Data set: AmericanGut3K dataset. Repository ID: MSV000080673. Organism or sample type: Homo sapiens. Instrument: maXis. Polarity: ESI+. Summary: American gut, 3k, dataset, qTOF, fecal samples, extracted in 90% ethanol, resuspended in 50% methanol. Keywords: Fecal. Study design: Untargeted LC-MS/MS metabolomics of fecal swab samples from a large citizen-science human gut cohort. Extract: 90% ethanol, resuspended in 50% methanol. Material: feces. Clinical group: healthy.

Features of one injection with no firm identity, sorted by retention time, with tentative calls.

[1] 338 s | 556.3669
87.0440, 3 / 89.0598, 5 "C4H9O2+" / 99.0508, 2 / 103.0385, 4 "C4H7O3+ (*CCOCC(=O)O)" / 117.0666, 2 / 131.0723, 2 / 157.0888, 2 / 165.1721, 3
199.1234, 2 / 199.1700, 100 "C12H23O2+ (*CCOC(=O)CCCCCCCCC)" / 200.1716, 7 / 280.1360, 2 / 417.2903, 2 / 493.3609, 2 / 503.3255, 2 / 539.3449, 9 "C26H51O11+ (NH3 lost)"
553.3516, 2 / 556.3678, 32 "C26H54NO11+ precursor"
Likely CCCCCCCCCC(=O)OCCOCCOCCOCCOCCOCCOCCOCC(=O)O (C26H50O11, [M+NH4]+). Class: Carboxylic acids and derivatives. Confidence 0.75.
Structure candidates for C26H50O11 [M+NH4]+, most likely first: CCCCCCCCCC(=O)OCCOCCOCCOCCOCCOCCOCCOCC(=O)O (0.75); something else (0.25)

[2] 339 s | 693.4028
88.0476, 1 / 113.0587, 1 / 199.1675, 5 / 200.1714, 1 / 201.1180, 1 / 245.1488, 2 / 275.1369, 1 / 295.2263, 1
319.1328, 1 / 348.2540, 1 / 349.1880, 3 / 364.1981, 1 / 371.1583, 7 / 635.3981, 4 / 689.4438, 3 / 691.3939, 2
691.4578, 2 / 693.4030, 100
Ion formula probably C32H62NaO14+. Another ion of the same compound would help confirm this.

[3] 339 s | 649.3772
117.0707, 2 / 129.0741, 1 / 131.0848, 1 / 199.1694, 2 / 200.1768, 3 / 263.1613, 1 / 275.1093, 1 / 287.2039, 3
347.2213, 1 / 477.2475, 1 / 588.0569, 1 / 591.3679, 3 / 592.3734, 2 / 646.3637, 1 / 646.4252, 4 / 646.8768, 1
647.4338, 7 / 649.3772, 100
Ion formula probably C30H58NaO13+. This scan alone may not settle the call.

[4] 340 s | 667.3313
129.0682, 17 / 133.0893, 16 / 147.1168, 17 "C11H15+" / 199.1699, 30 "C12H23O2+" / 325.2786, 17 / 327.1905, 20 "C19H28NaO3+" / 341.2086, 25 / 345.2133, 22
359.2226, 17 "C22H31O4+" / 487.2680, 26 "C26H40NaO7+ (C6H12O6 lost)" / 489.2558, 17 "C20H41O13+ (C12H11Na lost)" / 547.2877, 36 / 548.2927, 17 / 607.3096, 41 / 608.3326, 20 / 609.2883, 22
664.3691, 21 / 667.3317, 100 "C32H52NaO13+ precursor"
Ion formula probably C32H52NaO13+. This scan alone may not settle the call. Confidence 0.79.

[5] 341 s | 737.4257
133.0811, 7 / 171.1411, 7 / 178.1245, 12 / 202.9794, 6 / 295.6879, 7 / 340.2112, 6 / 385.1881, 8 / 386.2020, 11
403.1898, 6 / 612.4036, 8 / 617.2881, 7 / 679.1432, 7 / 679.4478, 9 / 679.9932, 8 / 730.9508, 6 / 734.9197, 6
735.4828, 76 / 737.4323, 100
Ion formula probably C34H66NaO15+. Another ion of the same compound would help confirm this.

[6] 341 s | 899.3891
117.0696, 11 "C9H9+" / 157.1025, 14 / 177.1124, 13 "C8H17O4+" / 179.0859, 12 "C14H11+" / 195.1172, 22 "C15H15+" / 222.1426, 17 / 275.1133, 13 "C12H19O7+" / 337.1999, 14
479.2368, 16 / 599.2869, 21 / 719.3410, 17 / 779.3428, 12 / 839.3669, 60 / 840.3633, 16 / 896.5751, 12 / 897.4073, 47
897.5032, 17 / 899.3992, 100
Ion formula probably C41H64NaO20+. This scan alone may not settle the call. Confidence 0.79.

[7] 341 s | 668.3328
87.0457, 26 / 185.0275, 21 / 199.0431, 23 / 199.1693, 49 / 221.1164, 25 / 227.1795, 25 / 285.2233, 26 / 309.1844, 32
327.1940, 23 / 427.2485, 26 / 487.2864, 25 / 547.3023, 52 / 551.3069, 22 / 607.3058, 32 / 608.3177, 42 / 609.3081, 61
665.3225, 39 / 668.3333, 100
Ion formula probably C32H52NaO13+. What was isolated is the M+1 isotope of that ion.

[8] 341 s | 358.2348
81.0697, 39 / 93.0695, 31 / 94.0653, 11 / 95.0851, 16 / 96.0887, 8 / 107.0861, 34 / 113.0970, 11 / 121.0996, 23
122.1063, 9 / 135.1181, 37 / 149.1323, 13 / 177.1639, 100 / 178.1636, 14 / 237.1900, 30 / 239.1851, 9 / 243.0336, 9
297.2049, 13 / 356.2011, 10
Small ions: 149.1323 C11H17+, 107.0861 C8H11+, 95.0851 C7H11+, 94.0653 C6H8N+, 93.0695 C7H9+, 81.0697 C6H9+. No formula scored well. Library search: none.

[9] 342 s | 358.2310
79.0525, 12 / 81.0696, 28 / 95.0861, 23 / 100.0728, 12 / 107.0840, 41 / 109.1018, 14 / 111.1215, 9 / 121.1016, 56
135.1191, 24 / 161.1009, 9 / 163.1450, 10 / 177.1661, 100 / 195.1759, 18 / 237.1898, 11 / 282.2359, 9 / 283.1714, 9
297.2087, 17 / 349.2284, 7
Ion formula probably C21H32N3S+. This scan alone may not settle the call. Some main peaks are unassigned, so the spectrum may be mixed.

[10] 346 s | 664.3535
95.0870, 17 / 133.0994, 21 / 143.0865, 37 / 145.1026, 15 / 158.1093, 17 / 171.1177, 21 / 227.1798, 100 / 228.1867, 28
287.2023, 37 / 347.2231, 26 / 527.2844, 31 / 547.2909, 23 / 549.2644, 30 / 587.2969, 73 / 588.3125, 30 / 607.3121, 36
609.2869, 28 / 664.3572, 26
Ion formula probably C31H54NO14+. Another ion of the same compound would help confirm this.

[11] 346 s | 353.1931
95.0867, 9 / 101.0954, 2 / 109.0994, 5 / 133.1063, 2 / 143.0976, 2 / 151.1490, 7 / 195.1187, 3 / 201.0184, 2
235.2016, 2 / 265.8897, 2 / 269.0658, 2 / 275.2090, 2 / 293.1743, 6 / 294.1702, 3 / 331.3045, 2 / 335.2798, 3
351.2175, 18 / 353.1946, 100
Ion formula probably C17H30NaO6+.

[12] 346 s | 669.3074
117.0670, 4 / 147.1164, 4 "C11H15+" / 159.1152, 4 / 227.1791, 11 "C17H23+" / 228.1809, 4 / 309.1832, 4 / 427.2361, 4 / 429.2271, 4
489.2426, 5 "C25H38NaO8+ (C6H12O6 lost)" / 547.2859, 5 / 548.2925, 5 "C28H45NaO9+•" / 549.2589, 7 / 551.2793, 4 "C27H44NaO10+ (C4H6O4 lost)" / 607.2967, 5 "C28H47O14+ (C3H3Na lost)" / 609.2908, 19 / 610.2875, 5
667.3354, 26 / 669.3094, 100 "C31H50NaO14+ precursor"
Ion formula probably C31H50NaO14+. This scan alone may not settle the call. Confidence 0.83.

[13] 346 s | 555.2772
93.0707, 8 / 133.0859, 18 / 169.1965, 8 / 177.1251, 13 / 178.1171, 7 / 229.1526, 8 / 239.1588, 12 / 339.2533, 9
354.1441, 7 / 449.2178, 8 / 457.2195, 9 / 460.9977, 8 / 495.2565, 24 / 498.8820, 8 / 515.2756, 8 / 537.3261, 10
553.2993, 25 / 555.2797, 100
Ion formula probably C26H44NaO11+. This scan alone may not settle the call.

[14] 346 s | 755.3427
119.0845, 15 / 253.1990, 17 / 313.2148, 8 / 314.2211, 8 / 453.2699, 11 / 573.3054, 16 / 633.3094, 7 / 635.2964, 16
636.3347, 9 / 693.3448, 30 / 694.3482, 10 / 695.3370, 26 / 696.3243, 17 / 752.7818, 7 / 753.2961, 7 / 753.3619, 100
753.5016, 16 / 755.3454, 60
Ion formula probably C35H56NaO16+. Another ion of the same compound would help confirm this.

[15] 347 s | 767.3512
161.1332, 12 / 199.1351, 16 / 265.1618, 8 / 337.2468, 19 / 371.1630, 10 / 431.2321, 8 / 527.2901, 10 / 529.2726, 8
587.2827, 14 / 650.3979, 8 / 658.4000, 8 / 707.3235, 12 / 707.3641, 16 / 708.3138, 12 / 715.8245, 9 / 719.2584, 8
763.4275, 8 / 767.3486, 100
Ion formula probably C36H56NaO16+. This scan alone may not settle the call.

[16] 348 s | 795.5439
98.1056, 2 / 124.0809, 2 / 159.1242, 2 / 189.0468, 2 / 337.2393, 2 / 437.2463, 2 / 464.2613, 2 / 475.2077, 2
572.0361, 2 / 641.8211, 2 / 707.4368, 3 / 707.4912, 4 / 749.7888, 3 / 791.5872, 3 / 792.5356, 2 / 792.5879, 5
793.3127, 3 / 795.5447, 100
Ion formula probably C39H80NaO14+. Another ion of the same compound would help confirm this.

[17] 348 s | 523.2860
81.0690, 14 "C6H9+" / 95.0868, 13 / 119.0839, 12 / 147.1170, 18 "C11H15+" / 161.1329, 13 "C12H17+" / 203.1795, 34 "C15H23+" / 204.1814, 15 / 263.1997, 14 "C17H27O2+"
323.2182, 17 "C17H32NaO4+" / 343.2298, 13 / 345.2040, 42 "C19H30NaO4+ (C7H14O5 lost)" / 405.2202, 54 / 406.2308, 16 "C21H35NaO6+•" / 463.2667, 35 "C24H40NaO7+ (C2H4O2 lost)" / 465.2442, 58 "C23H38NaO8+ (C3H6O lost)" / 466.2455, 21
521.2787, 12 / 523.2876, 100 "C26H44NaO9+ precursor"
C26H44NaO9+; most likely C26H44O9 as [M+Na]+. No structure assigned. Confidence 0.82.

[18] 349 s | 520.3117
81.0691, 14 "C6H9+" / 95.0856, 25 "C7H11+" / 107.0837, 12 / 119.0884, 15 / 133.1015, 54 / 147.1150, 31 / 203.1818, 67 / 204.1843, 14
263.2030, 43 / 323.2222, 45 "C19H31O4+ (C6H15NO6 lost)" / 324.2282, 17 / 383.2438, 44 "C21H35O6+ (C4H11NO4 lost)" / 384.2513, 15 "C24H34NO3+ (CH12O7 lost)" / 441.2805, 29 / 443.2653, 100 "C23H39O8+ (C2H7NO2 lost)" / 454.1665, 16
463.2771, 18 / 517.3503, 14
Composition C25H46NO10+; not identified further. This scan alone may not settle the call. Confidence 0.92.

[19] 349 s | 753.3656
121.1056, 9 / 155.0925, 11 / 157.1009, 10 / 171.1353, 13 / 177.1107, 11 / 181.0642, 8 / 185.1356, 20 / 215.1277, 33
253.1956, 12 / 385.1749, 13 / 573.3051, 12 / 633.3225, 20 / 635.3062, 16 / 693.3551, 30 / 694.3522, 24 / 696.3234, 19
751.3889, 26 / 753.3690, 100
Ion formula probably C36H58NaO15+. This scan alone may not settle the call.

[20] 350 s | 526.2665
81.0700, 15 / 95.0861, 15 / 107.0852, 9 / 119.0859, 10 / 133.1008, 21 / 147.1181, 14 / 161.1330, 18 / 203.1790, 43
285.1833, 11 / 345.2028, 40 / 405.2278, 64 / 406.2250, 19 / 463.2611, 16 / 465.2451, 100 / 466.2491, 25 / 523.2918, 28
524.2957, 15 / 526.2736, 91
Small ions: 161.1330 C12H17+, 119.0859 C9H11+, 107.0852 C8H11+, 95.0861 C7H11+, 81.0700 C6H9+. No formula scored well. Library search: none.

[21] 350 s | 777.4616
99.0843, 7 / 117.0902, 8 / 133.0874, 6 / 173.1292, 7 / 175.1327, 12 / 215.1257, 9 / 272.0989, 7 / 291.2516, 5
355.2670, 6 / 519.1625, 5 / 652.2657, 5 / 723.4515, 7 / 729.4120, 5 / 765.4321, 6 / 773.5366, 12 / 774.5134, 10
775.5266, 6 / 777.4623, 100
Ion formula probably C37H70NaO15+. Another ion of the same compound would help confirm this.

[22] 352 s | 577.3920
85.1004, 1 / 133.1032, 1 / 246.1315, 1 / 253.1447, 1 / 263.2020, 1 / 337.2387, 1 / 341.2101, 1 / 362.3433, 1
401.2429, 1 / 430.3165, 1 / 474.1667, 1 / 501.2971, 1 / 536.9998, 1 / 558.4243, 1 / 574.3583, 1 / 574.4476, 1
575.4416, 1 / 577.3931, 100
Ion formula probably C28H58NaO10+. Another ion of the same compound would help confirm this.

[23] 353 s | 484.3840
89.0597, 50 "C4H9O2+" / 133.0859, 45 / 134.0946, 7 / 141.1647, 5 / 177.1139, 19 "C11H15NO+•" / 228.2010, 3 / 229.0421, 4 / 229.2266, 7
240.1517, 4 / 273.2526, 7 / 327.1981, 31 / 329.2101, 4 / 385.1781, 4 / 467.0811, 4 / 467.3582, 100 "C24H51O8+ (NH3 lost)" / 468.3561, 22
469.3816, 7 / 484.3870, 52 "C24H54NO8+ precursor"
Ion formula probably C24H54NO8+. This scan alone may not settle the call. Confidence 0.70.
Structure candidates for C24H50O8 [M+NH4]+, most likely first: CCCCCCCCCCOCCOCCOCCOCCOCCOCCOCCO (0.24); something else (0.76)

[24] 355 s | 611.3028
89.0612, 9 / 145.1007, 4 "C11H13+" / 147.1188, 11 / 173.1316, 4 "C13H17+" / 187.1525, 4 / 229.1963, 12 / 369.2453, 6 "C17H37O8+" / 431.2397, 15 "C23H36NaO6+ (C6H12O6 lost)"
432.2469, 4 / 489.2861, 9 "C28H41O7+ (CH7NaO5 lost)" / 490.2822, 7 / 491.2645, 16 "C27H39O8+ (C2H9NaO4 lost)" / 492.2675, 6 / 549.3000, 12 "C28H46NaO9+ (CH2O3 lost)" / 551.2832, 40 / 552.2822, 5
609.3266, 52 / 611.3048, 100 "C29H48NaO12+ precursor"
Ion formula probably C29H48NaO12+. This scan alone may not settle the call. Confidence 0.79.

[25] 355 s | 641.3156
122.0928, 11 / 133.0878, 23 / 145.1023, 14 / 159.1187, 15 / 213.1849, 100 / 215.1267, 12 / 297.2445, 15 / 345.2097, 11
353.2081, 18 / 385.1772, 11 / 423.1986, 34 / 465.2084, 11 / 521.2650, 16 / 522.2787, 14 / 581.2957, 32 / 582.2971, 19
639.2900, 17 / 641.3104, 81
Precursor loses C2H4O2 to 581.2957. No formula scored well. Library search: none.
